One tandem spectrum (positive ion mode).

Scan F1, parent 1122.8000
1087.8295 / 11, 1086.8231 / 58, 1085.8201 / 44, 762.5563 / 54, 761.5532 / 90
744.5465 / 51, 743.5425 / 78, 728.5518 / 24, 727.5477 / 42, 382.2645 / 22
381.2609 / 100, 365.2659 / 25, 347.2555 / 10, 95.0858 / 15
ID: Fragments with one fitting formula: 95.0858 C7H11+. Elutes at 9.5 min.

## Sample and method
Source: Euphorbiaceae
Mass spectrometer: Q-Exactive Plus
Preparation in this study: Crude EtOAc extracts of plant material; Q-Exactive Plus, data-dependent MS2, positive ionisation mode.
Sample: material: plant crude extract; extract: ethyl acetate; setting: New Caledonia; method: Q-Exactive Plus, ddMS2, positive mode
Study: New Caledonian Euphorbiaceae part1
